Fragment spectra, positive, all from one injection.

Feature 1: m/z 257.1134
82.065 : 44 = C5H8N+
91.867 : 21
97.028 : 18
100.076 : 16
108.044 : 176 = C6H6NO+
115.039 : 25 = C5H7O3+
125.071 : 533 = C6H9N2O+
126.079 : 26
149.023 : 56 = C8H5O3+
155.082 : 30 = C7H11N2O2+
178.124 : 28
194.118 : 26
215.912 : 29
221.129 : 22
233.924 : 19
239.139 : 410
240.062 : 17
240.087 : 402 = C11H14NO5+
254.984 : 16
257.114 : 999 = C11H17N2O5+ precursor
Annotation?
C11H17N2O5+; most likely C11H16N2O5 as [M+H]+. No structure assigned. Confidence 0.81. RT = 35 s.
Candidates for C11H16N2O5 [M+H]+, with the chance of each: 0.41 1-(beta-Ribofuranosyl)-1,4-dihydronicotinamide, NC(=O)C1=CN(C2OC(CO)C(O)C2O)C=CC1; 0.59 none of these

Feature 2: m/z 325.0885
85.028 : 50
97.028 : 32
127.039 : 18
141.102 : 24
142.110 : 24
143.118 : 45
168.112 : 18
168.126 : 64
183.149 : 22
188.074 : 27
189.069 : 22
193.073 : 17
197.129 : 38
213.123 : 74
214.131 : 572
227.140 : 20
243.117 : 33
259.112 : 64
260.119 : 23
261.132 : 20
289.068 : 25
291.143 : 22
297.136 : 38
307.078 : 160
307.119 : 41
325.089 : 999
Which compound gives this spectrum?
Precursor loses H2O to 307.078. By mass alone: 85.028 C4H5O2+. Ranked ion formulas (unconfirmed): C11H21N2O5S2+, score 0.33. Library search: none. RT = 35 s

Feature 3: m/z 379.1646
76.022 : 39 = C2H6NS+
87.055 : 23
89.107 : 101 = C4H13N2+
116.016 : 28
128.034 : 59 = C5H6NO3+
128.118 : 40 = C6H14N3+
129.102 : 762 = C6H13N2O+
134.027 : 318 = C4H8NO2S+
146.129 : 771 = C6H16N3O+
162.022 : 53 = C5H8NO3S+
185.056 : 61 = C7H9N2O4+
206.048 : 58 = C7H12NO4S+
234.043 : 39 = C8H12NO5S+
237.135 : 90
238.119 : 27
255.145 : 81 = C11H19N4O3+
273.156 : 83 = C11H21N4O4+
290.117 : 32 = C11H20N3O4S+
307.144 : 111 = C11H23N4O4S+
362.138 : 86 = C14H24N3O6S+
379.165 : 999 = C14H27N4O6S+ precursor
Annotation?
C14H27N4O6S+; most likely C14H26N4O6S as [M+H]+. No structure assigned. Confidence 0.86. RT = 31 s

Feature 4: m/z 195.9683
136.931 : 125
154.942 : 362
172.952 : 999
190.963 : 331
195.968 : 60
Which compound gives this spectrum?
Reads as inorganic or metal-containing ion. Confidence 0.80. RT = 22 s

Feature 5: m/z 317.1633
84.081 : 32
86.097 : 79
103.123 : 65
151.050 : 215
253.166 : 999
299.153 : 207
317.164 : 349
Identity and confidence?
Precursor loses H2O to 299.153. Ranked ion formulas (unconfirmed): C13H25N4O3S+, score 0.50; C14H26N2O4P+, score 0.19. The first would be C13H24N4O3S as [M+H]+. Assuming C13H25N4O3S+: assigned ions: 299.153 C13H23N4O2S+, 253.166 C12H21N4O2+, 151.050 C7H7N2O2+, 103.123 C5H15N2+, 86.097 C5H12N+. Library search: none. RT = 33 s

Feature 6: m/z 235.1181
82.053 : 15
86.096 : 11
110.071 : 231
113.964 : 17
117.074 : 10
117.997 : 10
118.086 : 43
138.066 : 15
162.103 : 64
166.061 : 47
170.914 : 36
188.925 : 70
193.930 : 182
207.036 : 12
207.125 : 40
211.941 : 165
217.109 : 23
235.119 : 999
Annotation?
[M+H]+ of C11H14N4O2, probably Cyclo(his-pro), O=C1C(Cc2cnc[nH]2)N=C(O)C2CCCN12. RT = 30 s

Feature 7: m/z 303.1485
89.107 : 81 = C4H13N2+
151.050 : 244 = C7H7N2O2+
222.124 : 52 = C11H16N3O2+
239.150 : 999 = C11H19N4O2+
285.138 : 279 = C12H21N4O2S+
303.148 : 119 = C12H23N4O3S+ precursor
Annotation?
Best ion formula, uncertain: C12H23N4O3S+. Confidence 0.58. RT = 31 s

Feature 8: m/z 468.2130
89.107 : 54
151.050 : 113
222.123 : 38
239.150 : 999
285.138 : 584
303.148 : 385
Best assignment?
Ranked ion formulas (unconfirmed): C25H30N3O6+, score 0.79. The first would be C25H29N3O6 as [M+H]+. Assuming C25H30N3O6+: assigned ions: 303.148 C20H19N2O+, 285.138 C20H17N2+, 151.050 C7H7N2O2+, 89.107 C4H13N2+. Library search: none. RT = 29 s

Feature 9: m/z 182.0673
81.045 : 49 = C4H5N2+
105.963 : 31
116.966 : 43
122.071 : 53
126.078 : 64
130.982 : 43
136.076 : 45
137.045 : 36
140.045 : 126 = C5H6N3O2+
141.030 : 30
144.997 : 31
154.072 : 999 = C5H8N5O+
159.013 : 355
176.973 : 44
182.067 : 857 = C6H8N5O2+ precursor
Best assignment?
The ion is C6H8N5O2+. This scan alone may not settle the call. Confidence 0.94. RT = 22 s.
Candidates for C6H7N5O2 [M+H]+, with the chance of each: 0.21 2-amino-4a,5,7,8-tetrahydropteridine-4,6-dione, NC1=NC(=O)C2NC(=O)CNC2=N1; 0.20 Nc1nc(=O)c2c(c(=O)[nH]1)NCN2; 0.59 none of these

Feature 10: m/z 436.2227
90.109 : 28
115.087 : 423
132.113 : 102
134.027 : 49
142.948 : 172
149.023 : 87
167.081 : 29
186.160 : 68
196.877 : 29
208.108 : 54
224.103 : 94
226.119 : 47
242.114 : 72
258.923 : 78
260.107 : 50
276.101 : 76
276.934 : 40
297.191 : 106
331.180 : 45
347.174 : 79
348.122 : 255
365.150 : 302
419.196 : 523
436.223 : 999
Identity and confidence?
Precursor loses NH3 to 419.196. Ranked ion formulas (unconfirmed): C25H30N3O4+, score 0.84; C17H34N5O6S+, score 0.15. The first would be C25H29N3O4 as [M+H]+. Assuming C25H30N3O4+: main product ions: 419.196 C25H27N2O4+, 365.150 C21H21N2O4+, 348.122 C21H18NO4+, 347.174 C22H23N2O2+, 331.180 C22H23N2O+, 276.101 C18H14NO2+, 260.107 C18H14NO+, 242.114 C10H16N3O4+, 226.119 C10H16N3O3+, 224.103 C10H14N3O3+, 208.108 C10H14N3O2+, 186.160 C9H20N3O+, 167.081 C8H11N2O2+, 149.023 C8H5O3+, 132.113 C5H14N3O+, 115.087 C5H11N2O+. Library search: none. RT = 20 s

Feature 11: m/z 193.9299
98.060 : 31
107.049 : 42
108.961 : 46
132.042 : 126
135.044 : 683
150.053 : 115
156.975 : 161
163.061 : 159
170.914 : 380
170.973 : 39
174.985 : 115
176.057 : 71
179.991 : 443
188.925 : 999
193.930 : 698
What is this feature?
Reads as inorganic or metal-containing ion. Confidence 0.80. RT = 21 s

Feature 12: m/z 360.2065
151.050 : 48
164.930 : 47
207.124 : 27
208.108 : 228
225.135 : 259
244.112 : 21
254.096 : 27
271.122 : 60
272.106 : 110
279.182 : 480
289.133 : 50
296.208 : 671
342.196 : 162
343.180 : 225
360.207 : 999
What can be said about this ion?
Precursor loses NH3 to 343.180, H2O to 342.196. Ranked ion formulas (unconfirmed): C16H31N3O4P+, score 0.16. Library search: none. RT = 20 s

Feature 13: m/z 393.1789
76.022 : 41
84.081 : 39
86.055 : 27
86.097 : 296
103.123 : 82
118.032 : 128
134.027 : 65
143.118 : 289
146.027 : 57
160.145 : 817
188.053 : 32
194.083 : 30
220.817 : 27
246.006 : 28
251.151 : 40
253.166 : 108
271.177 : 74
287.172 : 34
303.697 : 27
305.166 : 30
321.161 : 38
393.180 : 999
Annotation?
By mass alone: 160.145 C7H18N3O+, 103.123 C5H15N2+, 86.097 C5H12N+. Possible markers: 86.097 (leucine or isoleucine immonium). Formula: undetermined. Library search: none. RT = 29 s

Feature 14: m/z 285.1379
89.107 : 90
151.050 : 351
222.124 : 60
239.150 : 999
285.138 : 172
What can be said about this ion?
Ranked ion formulas (unconfirmed): C12H21N4O2S+, score 0.68. The first would be C12H20N4O2S as [M+H]+. Assuming C12H21N4O2S+: assigned ions: 239.150 C11H19N4O2+, 222.124 C11H16N3O2+, 151.050 C7H7N2O2+, 89.107 C4H13N2+. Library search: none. RT = 34 s

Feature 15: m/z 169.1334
100.076 : 999 = C5H10NO+
109.065 : 56 = C7H9O+
128.019 : 57
152.071 : 153
169.134 : 120 = C9H17N2O+ precursor
Best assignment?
Best ion formula, uncertain: C9H17N2O+. Confidence 0.66. RT = 22 s

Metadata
Source: Escherichia coli
Mass spectrometer: Q Exactive
Preparation in this study: Extracts of bacterial cultures analysed by LC-MS/MS on a Q Exactive for feature-based molecular networking.
Sample: strain: Nissle
Data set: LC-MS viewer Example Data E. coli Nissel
